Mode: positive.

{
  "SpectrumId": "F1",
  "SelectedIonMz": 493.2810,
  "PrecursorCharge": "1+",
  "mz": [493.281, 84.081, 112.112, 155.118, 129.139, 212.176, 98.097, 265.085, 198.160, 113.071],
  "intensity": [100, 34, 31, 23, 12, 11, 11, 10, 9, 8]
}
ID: [M+H]+ of C28H36N4O4; a weak lead is O=C1CC2NCCCNCCCCN(CCCN1)C(=O)C1c3c(cccc32)OC1c1ccc(O)cc1 or something close to it. RT = 3.2 min.
Candidates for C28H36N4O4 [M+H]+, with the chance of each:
O=C1C2c3cc(ccc3OC2c2ccc(O)cc2)C2CC(O)=NCCCN1CCCCNCCCN2, p=30%
O=C1CC2NCCCNCCCCN(CCCN1)C(=O)C1c3c(cccc32)OC1c1ccc(O)cc1, p=18%
O=C1CC2NCCCNCCCCN(CCCN1)C(=O)C=Cc1ccc(O)c(c1)Oc1ccc2cc1, p=8%
something else, p=44%
Peak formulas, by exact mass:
493.281 C28H37N4O4+ (precursor)
265.085 C17H13O3+
212.176 C11H22N3O+
198.160 C10H20N3O+
155.118 C8H15N2O+
129.139 C7H17N2+
113.071 C5H9N2O+
112.112 C7H14N+
98.097 C6H12N+
84.081 C5H10N+

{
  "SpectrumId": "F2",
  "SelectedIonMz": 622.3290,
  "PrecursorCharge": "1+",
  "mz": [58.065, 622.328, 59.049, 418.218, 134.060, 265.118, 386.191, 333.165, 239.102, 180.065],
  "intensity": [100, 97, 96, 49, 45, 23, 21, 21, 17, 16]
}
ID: Fragments with one fitting formula: 59.049 C3H7O+, 58.065 C3H8N+. RT = 3.0 min

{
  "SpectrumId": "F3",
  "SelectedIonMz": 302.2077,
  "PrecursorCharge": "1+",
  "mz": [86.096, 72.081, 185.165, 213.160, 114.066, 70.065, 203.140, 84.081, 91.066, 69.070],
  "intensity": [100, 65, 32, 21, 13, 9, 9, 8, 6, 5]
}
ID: [M+H]+ of C14H27N3O4; a weak lead is Ile-Val-Ala, CCC(C)C(N)C(=O)NC(C(=O)NC(C)C(=O)O)C(C)C or something close to it. Likely class: Polypeptides. RT = 3.2 min.
Candidates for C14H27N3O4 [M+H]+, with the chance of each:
Ile-Val-Ala, CCC(C)C(N)C(=O)NC(C(=O)NC(C)C(=O)O)C(C)C, p=24%
Val-Ile-Ala, CCC(C)C(NC(=O)C(N)C(C)C)C(=O)NC(C)C(=O)O, p=4%
Leu-Val-Ala, CC(C)CC(N)C(=O)NC(C(=O)NC(C)C(=O)O)C(C)C, p=3%
something else, p=69%
Peak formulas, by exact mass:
213.160 C11H21N2O2+ (C3H7NO2 lost)
203.140 C9H19N2O3+ (C5H9NO lost)
185.165 C10H21N2O+
114.066 C4H8N3O+
86.096 C5H12N+
84.081 C5H10N+
72.081 C4H10N+
70.065 C4H8N+
69.070 C5H9+

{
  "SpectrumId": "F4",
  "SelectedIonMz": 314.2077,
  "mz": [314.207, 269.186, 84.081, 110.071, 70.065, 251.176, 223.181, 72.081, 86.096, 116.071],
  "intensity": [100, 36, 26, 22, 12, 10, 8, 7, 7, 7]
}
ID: Composition C15H28N3O4+; not identified further. A better scan would help confirm this. RT = 3.2 min.
Peak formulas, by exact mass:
314.207 C15H28N3O4+ (precursor)
269.186 C14H25N2O3+ (CH3NO lost)
251.176 C14H23N2O2+ (CH5NO2 lost)
223.181 C13H23N2O+ (C2H5NO3 lost)
116.071 C5H10NO2+
110.071 C5H8N3+
86.096 C5H12N+
84.081 C5H10N+
72.081 C4H10N+
70.065 C4H8N+

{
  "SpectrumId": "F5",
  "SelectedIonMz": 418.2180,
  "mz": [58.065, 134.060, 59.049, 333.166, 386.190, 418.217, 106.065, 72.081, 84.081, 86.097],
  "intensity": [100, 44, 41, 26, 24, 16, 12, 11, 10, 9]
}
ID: Ion formula probably C18H32N3O8+. Another ion of the same compound would help confirm this. RT = 3.1 min.
Peak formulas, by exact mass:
418.217 C18H32N3O8+ (precursor)
333.166 C14H25N2O7+ (C4H7NO lost)
134.060 C8H8NO+
106.065 C7H8N+
86.097 C5H12N+
84.081 C5H10N+
72.081 C4H10N+
59.049 C3H7O+
58.065 C3H8N+

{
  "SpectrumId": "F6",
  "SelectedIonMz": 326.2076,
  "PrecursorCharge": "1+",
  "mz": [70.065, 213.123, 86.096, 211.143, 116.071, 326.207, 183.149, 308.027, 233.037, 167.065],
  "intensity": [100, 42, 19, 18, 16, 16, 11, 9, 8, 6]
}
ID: [M+H]+ of C16H27N3O4; a weak lead is Ile-Pro-Pro, CCC(C)C(N)C(=O)N1CCCC1C(=O)N1CCCC1C(=O)O or something close to it. Likely class: Polypeptides. RT = 3.1 min.
Candidates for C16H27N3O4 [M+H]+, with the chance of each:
Ile-Pro-Pro, CCC(C)C(N)C(=O)N1CCCC1C(=O)N1CCCC1C(=O)O, p=55%
Leu-Pro-Pro, CC(C)CC(N)C(=O)N1CCCC1C(=O)N1CCCC1C(=O)O, p=13%
something else, p=32%
Peak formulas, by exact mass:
326.207 C16H28N3O4+ (precursor)
213.123 C10H17N2O3+
211.143 C11H19N2O2+
183.149 C10H19N2O+
116.071 C5H10NO2+
86.096 C5H12N+
70.065 C4H8N+

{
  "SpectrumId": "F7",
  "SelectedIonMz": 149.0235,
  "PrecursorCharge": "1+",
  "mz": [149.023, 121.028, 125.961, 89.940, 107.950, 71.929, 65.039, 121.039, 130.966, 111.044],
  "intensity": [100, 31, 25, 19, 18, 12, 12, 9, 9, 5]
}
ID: Composition C8H5O3+; not identified further. Possibly formed in the source. RT = 3.1 min

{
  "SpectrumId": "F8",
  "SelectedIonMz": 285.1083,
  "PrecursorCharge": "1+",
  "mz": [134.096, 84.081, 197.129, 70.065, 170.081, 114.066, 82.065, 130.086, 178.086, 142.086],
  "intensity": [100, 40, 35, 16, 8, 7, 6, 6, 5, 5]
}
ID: Formula candidates: C12H17N2O6+ 0.88. Top candidate: [M+H]+ of C12H16N2O6. Under C12H17N2O6+: fragment formulas: 197.129 C10H17N2O2+, 178.086 C10H12NO2+, 170.081 C8H12NO3+, 142.086 C7H12NO2+, 134.096 C9H12N+, 130.086 C6H12NO2+, 84.081 C5H10N+, 82.065 C5H8N+, 70.065 C4H8N+. RT = 3.2 min

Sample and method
Sample origin: Mus musculus
Mass spectrometer: Q Exactive
Sample metadata: genotype: Baat knockout; material: feces; extract: 70% methanol
Data set: BAAT knockout mouse metabolome
Repository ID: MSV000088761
